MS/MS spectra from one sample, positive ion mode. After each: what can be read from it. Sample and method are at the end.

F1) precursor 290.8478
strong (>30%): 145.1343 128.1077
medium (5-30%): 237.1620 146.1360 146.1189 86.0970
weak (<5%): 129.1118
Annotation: Low-mass fragments fit 86.0970 C5H12N+. Possible markers: 86.0970 (leucine or isoleucine immonium). Eluted at 0.2 min.

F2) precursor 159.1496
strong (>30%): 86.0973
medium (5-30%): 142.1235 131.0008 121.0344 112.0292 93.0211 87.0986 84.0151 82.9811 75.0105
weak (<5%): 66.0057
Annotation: C8H19N2O+; most likely C8H18N2O as [M+H]+. No structure assigned. (p = 0.89). Eluted at 0.3 min.
Peaks: 142.1235 C8H16NO+ (loss of NH3); 86.0973 C5H12N+ (loss of C3H7NO)
Possible structures for C8H18N2O [M+H]+ (probability): CC(=O)CNCCCCCN (in silico) 0.07; C3:0 Cadaverine, CCC(=O)NCCCCCN 0.03; other 0.90

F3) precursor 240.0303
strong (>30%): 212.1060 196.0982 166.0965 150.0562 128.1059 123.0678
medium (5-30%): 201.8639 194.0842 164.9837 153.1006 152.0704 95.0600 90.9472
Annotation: Composition C8H11NNaO4S+; not identified further. Another ion of the same compound would help confirm this. Much of the strong signal is not assigned to this ion. Eluted at 0.4 min.

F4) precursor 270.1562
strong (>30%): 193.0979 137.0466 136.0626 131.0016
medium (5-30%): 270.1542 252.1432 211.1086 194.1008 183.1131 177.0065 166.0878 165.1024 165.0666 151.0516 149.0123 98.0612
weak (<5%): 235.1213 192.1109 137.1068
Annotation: Ion formula probably C11H20N5O3+. (p = 0.52). Eluted at 0.4 min.
Peaks: 270.1542 C11H20N5O3+ (precursor); 211.1086 C10H15N2O3+ (loss of CH5N3); 193.0979 C10H13N2O2+ (loss of CH7N3O); 192.1109 C5H14N5O3+ (loss of C6H6); 183.1131 C9H15N2O2+ (loss of C2H5N3O); 166.0878 C9H12NO2+; 165.1024 C9H13N2O+; 165.0666 C8H9N2O2+; 151.0516 C7H7N2O2+; 137.0466 C5H5N4O+; 136.0626 C5H6N5+; 98.0612 C5H8NO+

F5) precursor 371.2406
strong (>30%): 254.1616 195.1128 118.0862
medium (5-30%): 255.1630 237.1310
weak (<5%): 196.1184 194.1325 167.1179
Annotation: Low-mass fragments fit 118.0862 C5H12NO2+. Eluted at 0.4 min.

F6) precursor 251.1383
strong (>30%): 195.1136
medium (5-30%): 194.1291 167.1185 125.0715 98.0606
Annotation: Low-mass fragments fit 125.0715 C6H9N2O+, 98.0606 C5H8NO+. Ranked ion formulas (unconfirmed): C13H19N2O3+ (79% of fragment height). Eluted at 0.5 min.

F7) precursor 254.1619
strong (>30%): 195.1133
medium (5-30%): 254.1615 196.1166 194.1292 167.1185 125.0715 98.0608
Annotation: [M+H]+ of C11H19N5O2; a weak lead is Verpacamide A, NC(N)=NCCCC1NC(=O)C2CCCN2C1=O or something close to it. Likely class: Carboxylic acids and derivatives. (p = 0.68). Eluted at 0.5 min.
Peaks: 254.1615 C11H20N5O2+ (precursor); 195.1133 C10H15N2O2+ (loss of CH5N3); 194.1292 C10H16N3O+ (loss of CH4N2O); 167.1185 C9H15N2O+ (loss of C2H5N3O); 125.0715 C6H9N2O+; 98.0608 C5H8NO+
Possible structures for C11H19N5O2 [M+H]+ (probability): Verpacamide A, NC(N)=NCCCC1NC(=O)C2CCCN2C1=O 0.68; other 0.32

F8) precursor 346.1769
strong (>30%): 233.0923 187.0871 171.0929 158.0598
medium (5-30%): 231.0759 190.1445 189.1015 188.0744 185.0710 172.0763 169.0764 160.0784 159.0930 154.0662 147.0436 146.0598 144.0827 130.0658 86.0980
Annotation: C18H24N3O4+; most likely C18H23N3O4 as [M+H]+. No structure assigned. Likely class: Carboxylic acids and derivatives. (p = 0.86). Eluted at 2.3 min.
Peaks: 233.0923 C12H13N2O3+; 187.0871 C11H11N2O+; 185.0710 C11H9N2O+; 172.0763 C11H10NO+; 171.0929 C11H11N2+; 169.0764 C11H9N2+; 159.0930 C10H11N2+; 158.0598 C10H8NO+; 154.0662 C11H8N+; 146.0598 C9H8NO+; 130.0658 C9H8N+
